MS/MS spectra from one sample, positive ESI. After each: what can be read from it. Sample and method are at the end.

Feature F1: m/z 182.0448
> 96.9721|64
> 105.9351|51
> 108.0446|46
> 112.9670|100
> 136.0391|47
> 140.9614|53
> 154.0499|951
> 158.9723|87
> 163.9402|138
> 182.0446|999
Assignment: Ion C8H8NO4+, likely [M+H]+ of C8H7NO4; structure open. Class: Pyridines and derivatives. (p = 0.85). RT 117 s.
Annotated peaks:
  108.0446 = C6H6NO+ loss of C2H2O3
  136.0391 = C7H6NO2+ loss of CH2O2
  154.0499 = C7H8NO3+ loss of CO
  182.0446 = C8H8NO4+ precursor

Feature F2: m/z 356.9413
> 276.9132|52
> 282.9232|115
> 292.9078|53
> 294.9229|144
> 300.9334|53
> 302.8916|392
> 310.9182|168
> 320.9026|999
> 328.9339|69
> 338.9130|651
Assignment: Reads as inorganic or metal-containing ion. (p = 0.80). RT 41 s.

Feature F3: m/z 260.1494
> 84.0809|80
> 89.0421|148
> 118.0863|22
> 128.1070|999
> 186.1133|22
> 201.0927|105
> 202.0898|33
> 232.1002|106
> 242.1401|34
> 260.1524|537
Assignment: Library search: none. Tentative formulas, best first: C12H22NO5+ (56% of fragment height). If right, neutral C12H21NO5, [M+H]+. Under C12H22NO5+: main product ions: 128.1070 C7H14NO+, 84.0809 C5H10N+. Mass differences fit C5H8O4 to 128.1070. RT 68 s.

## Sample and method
Source given for the study: Cyanobacteria
Acquired on: Q Exactive
Study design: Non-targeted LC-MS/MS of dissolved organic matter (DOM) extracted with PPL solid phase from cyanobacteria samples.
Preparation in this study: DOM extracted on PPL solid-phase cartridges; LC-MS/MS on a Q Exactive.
Material: dissolved organic matter PPL extract
Extract: PPL solid phase extraction
Project: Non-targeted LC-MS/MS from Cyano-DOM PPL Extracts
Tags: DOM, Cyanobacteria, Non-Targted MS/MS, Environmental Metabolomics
